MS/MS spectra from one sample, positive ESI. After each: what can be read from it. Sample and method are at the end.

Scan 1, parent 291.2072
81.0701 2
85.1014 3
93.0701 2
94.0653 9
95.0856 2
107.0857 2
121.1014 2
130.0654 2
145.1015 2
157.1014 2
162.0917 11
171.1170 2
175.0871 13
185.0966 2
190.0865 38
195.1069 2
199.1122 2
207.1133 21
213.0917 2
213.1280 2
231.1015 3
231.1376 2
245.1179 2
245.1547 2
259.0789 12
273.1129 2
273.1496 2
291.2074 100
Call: Likely formula C17H26N2O2 ([M+H]+, ion C17H27N2O2+). Eluted at 405 s.
Peak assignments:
  81.0701 C6H9+
  85.1014 C6H13+
  93.0701 C7H9+
  94.0653 C6H8N+
  95.0856 C7H11+
  107.0857 C8H11+
  121.1014 C9H13+
  130.0654 C9H8N+
  145.1015 C11H13+
  157.1014 C12H13+
  162.0917 C10H12NO+
  171.1170 C13H15+
  175.0871 C10H11N2O+
  190.0865 C11H12NO2+
  199.1122 C14H15O+ (C3H12N2O lost)
  207.1133 C11H15N2O2+ (C6H12 lost)
  213.1280 C15H17O+ (C2H10N2O lost)
  231.1376 C15H19O2+ (C2H8N2 lost)
  245.1547 C16H21O2+ (CH6N2 lost)
  291.2074 precursor

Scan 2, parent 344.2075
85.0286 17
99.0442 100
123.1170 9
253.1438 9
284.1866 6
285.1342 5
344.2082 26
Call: Tentative composition C17H30NO6+. Eluted at 302 s.
Peak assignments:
  85.0286 C4H5O2+
  99.0442 C5H7O2+
  123.1170 C9H15+
  253.1438 C14H21O4+ (C3H9NO2 lost)
  284.1866 C15H26NO4+ (C2H4O2 lost)
  285.1342 C14H21O6+ (C3H9N lost)
  344.2082 precursor

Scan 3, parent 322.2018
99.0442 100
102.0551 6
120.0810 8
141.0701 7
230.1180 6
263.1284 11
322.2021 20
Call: Tentative composition C18H28NO4+. Eluted at 452 s.
Peak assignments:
  99.0442 C5H7O2+
  102.0551 C4H8NO2+
  120.0810 C8H10N+
  141.0701 C11H9+
  263.1284 C15H19O4+ (C3H9N lost)
  322.2021 precursor

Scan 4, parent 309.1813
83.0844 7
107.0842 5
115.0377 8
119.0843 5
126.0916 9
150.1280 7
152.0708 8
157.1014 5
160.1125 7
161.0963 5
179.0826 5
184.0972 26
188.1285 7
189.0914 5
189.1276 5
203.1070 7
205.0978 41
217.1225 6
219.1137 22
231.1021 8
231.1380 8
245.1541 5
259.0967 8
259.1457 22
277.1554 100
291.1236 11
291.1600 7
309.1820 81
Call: Tentative composition C16H25N2O4+. Eluted at 418 s.
Peak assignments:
  126.0916 C7H12NO+
  150.1280 C10H16N+
  152.0708 C8H10NO2+
  157.1014 C12H13+
  160.1125 C11H14N+
  161.0963 C11H13O+
  179.0826 C9H11N2O2+
  184.0972 C9H14NO3+
  188.1285 C9H18NO3+
  189.0914 C12H13O2+
  189.1276 C13H17O+
  203.1070 C13H15O2+
  205.0978 C11H13N2O2+
  217.1225 C14H17O2+ (C2H8N2O2 lost)
  219.1137 C12H15N2O2+ (C4H10O2 lost)
  231.1021 C14H15O3+ (C2H10N2O lost)
  231.1380 C15H19O2+ (CH6N2O2 lost)
  277.1554 C15H21N2O3+ (CH4O lost)
  309.1820 precursor

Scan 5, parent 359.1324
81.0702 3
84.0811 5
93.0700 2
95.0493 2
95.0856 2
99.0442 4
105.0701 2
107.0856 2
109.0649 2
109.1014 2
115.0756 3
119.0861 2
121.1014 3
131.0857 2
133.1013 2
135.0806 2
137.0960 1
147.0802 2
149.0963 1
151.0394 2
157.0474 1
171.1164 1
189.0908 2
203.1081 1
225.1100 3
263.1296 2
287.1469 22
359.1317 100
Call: Fragments with one fitting formula: 149.0963 C10H13O+, 147.0802 C10H11O+, 137.0960 C9H13O+, 135.0806 C9H11O+, 131.0857 C10H11+, 121.1014 C9H13+, 119.0861 C9H11+, 115.0756 C6H11O2+, 109.1014 C8H13+, 109.0649 C7H9O+, 107.0856 C8H11+, 105.0701 C8H9+, 99.0442 C5H7O2+, 95.0856 C7H11+, 95.0493 C6H7O+, 93.0700 C7H9+, 84.0811 C5H10N+, 81.0702 C6H9+. Often a marker: 84.0811 (lysine or pipecolate immonium); isomers are possible. Eluted at 369 s.

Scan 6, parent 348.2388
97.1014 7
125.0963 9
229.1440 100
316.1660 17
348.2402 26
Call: Ranked ion formulas (unconfirmed): C17H34NO6+ 0.73. Under C17H34NO6+: fragment formulas: 229.1440 C12H21O4+, 125.0963 C8H13O+, 97.1014 C7H13+. Eluted at 328 s.

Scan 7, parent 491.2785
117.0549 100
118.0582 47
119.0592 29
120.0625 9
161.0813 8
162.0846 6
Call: Fragments with one fitting formula: 161.0813 C7H13O4+, 117.0549 C5H9O3+. Eluted at 326 s.

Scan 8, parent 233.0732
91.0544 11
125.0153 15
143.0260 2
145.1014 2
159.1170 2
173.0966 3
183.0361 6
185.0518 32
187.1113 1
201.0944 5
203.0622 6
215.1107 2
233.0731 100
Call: Likely formula C13H13O2P ([M+H]+, ion C13H14O2P+). Eluted at 319 s.
Peak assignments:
  143.0260 C6H8O2P+ (C7H6 lost)
  233.0731 precursor
Structure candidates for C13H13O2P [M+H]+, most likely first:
  0.46 (Diphenylphosphoryl)methanol, O=P(CO)(c1ccccc1)c1ccccc1
  0.54 none of these

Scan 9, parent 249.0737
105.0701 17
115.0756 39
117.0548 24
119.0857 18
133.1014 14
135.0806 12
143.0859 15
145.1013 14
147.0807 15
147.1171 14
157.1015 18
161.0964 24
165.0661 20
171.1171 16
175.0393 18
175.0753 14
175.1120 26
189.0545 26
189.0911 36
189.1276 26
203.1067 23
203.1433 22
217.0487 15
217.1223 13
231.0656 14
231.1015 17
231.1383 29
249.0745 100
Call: Ion formula C11H14NaO5+; adduct and structure open. Another ion of the same compound would help confirm this. Eluted at 352 s.

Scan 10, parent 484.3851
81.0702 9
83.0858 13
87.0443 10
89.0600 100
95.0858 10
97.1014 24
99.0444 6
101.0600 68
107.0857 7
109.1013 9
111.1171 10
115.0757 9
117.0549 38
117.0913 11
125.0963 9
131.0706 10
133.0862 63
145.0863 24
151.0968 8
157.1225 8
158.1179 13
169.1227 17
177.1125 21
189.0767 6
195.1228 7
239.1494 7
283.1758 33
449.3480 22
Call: Tentative composition C24H54NO8+. Eluted at 532 s.
Peak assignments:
  81.0702 C6H9+
  83.0858 C6H11+
  87.0443 C4H7O2+
  89.0600 C4H9O2+
  95.0858 C7H11+
  97.1014 C7H13+
  99.0444 C5H7O2+
  101.0600 C5H9O2+
  107.0857 C8H11+
  109.1013 C8H13+
  111.1171 C8H15+
  115.0757 C6H11O2+
  117.0549 C5H9O3+
  117.0913 C6H13O2+
  125.0963 C8H13O+
  131.0706 C6H11O3+
  145.0863 C7H13O3+
  151.0968 C6H15O4+
  157.1225 C9H17O2+
  158.1179 C8H16NO2+
  169.1227 C10H17O2+
  177.1125 C8H17O4+
  189.0767 C8H13O5+
  195.1228 C8H19O5+
  239.1494 C10H23O6+
  283.1758 C12H27O7+
  449.3480 C24H49O7+ (H2O + NH3 lost)
Structure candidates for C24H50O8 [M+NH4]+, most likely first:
  0.18 CCCCCCCCCCOCCOCCOCCOCCOCCOCCOCCO
  0.82 none of these

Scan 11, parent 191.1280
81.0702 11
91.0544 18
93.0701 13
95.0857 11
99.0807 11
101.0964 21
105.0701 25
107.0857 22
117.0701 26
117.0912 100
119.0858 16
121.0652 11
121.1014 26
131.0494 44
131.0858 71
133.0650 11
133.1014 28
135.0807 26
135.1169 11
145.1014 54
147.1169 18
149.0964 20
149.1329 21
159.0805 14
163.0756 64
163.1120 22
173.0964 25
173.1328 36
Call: Tentative composition C9H19O4+. Possibly formed in the source. Eluted at 399 s.

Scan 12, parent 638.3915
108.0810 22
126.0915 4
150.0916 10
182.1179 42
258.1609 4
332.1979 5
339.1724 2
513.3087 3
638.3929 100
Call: Tentative composition C35H52N5O6+. Another ion of the same compound would help confirm this. Eluted at 508 s.
Peak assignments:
  108.0810 C7H10N+
  126.0915 C7H12NO+
  150.0916 C9H12NO+
  182.1179 C10H16NO2+
  258.1609 C15H20N3O+
  332.1979 C18H26N3O3+
  513.3087 C28H41N4O5+
  638.3929 precursor

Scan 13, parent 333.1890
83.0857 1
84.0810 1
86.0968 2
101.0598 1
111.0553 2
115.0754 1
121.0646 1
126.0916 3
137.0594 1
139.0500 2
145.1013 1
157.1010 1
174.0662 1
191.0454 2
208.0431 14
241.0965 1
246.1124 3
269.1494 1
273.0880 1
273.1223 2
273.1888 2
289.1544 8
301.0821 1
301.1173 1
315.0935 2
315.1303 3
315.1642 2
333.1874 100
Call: Fragments with one fitting formula: 157.1010 C12H13+, 145.1013 C11H13+, 139.0500 C6H7N2O2+, 126.0916 C7H12NO+, 121.0646 C8H9O+, 115.0754 C6H11O2+, 111.0553 C5H7N2O+, 101.0598 C5H9O2+, 86.0968 C5H12N+, 84.0810 C5H10N+, 83.0857 C6H11+. Eluted at 253 s.

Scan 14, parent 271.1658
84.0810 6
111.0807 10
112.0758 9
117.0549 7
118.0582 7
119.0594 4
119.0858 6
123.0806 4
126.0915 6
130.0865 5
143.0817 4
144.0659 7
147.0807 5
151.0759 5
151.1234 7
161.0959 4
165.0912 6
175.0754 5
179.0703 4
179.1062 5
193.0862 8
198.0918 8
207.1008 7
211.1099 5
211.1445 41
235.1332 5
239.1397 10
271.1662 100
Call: Tentative composition C13H23N2O4+. Another ion of the same compound would help confirm this. Eluted at 237 s.
Peak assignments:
  84.0810 C5H10N+
  111.0807 C7H11O+
  112.0758 C6H10NO+
  117.0549 C5H9O3+
  119.0858 C9H11+
  123.0806 C8H11O+
  126.0915 C7H12NO+
  130.0865 C6H12NO2+
  143.0817 C6H11N2O2+
  144.0659 C6H10NO3+
  147.0807 C10H11O+
  151.0759 C9H11O2+
  151.1234 C9H15N2+
  161.0959 C11H13O+
  165.0912 C10H13O2+
  175.0754 C11H11O2+ (C2H12N2O2 lost)
  179.0703 C10H11O3+ (C3H12N2O lost)
  179.1062 C11H15O2+ (C2H8N2O2 lost)
  193.0862 C11H13O3+ (C2H10N2O lost)
  211.1445 C11H19N2O2+ (C2H4O2 lost)
  239.1397 C12H19N2O3+ (CH4O lost)
  271.1662 precursor

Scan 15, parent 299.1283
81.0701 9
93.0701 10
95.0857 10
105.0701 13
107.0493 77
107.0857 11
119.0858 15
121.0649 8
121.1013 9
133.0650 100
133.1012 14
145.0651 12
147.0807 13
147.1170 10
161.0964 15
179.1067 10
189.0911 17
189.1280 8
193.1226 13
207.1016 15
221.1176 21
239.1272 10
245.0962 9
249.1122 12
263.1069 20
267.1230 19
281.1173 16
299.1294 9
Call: Likely Enterolactone, O=C1OCC(Cc2cccc(O)c2)C1Cc1cccc(O)c1 (C18H18O4, [M+H]+). Eluted at 446 s.
Peak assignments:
  81.0701 C6H9+
  93.0701 C7H9+
  95.0857 C7H11+
  105.0701 C8H9+
  107.0493 C7H7O+ (*Cc1cccc(O)c1)
  107.0857 C8H11+
  119.0858 C9H11+
  121.0649 C8H9O+
  121.1013 C9H13+
  133.0650 C9H9O+
  145.0651 C10H9O+
  147.0807 C10H11O+
  147.1170 C11H15+
  161.0964 C11H13O+
  179.1067 C11H15O2+
  189.0911 C12H13O2+
  207.1016 C12H15O3+ (C6H4O lost)
  245.0962 C18H13O+ (3 H2O lost)
  249.1122 C14H17O4+ (C4H2 lost)
  263.1069 C18H15O2+ (2 H2O lost)
  281.1173 C18H17O3+ (H2O lost)
  299.1294 precursor
Structure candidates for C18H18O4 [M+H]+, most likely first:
  0.78 Enterolactone, O=C1OCC(Cc2cccc(O)c2)C1Cc1cccc(O)c1
  0.10 4,5-bis[(3-hydroxyphenyl)methyl]oxolan-3-one, O=C1COC(Cc2cccc(O)c2)C1Cc1cccc(O)c1
  0.12 none of these

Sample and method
Source given for the study: environmental samples
Instrument: Q Exactive
Material: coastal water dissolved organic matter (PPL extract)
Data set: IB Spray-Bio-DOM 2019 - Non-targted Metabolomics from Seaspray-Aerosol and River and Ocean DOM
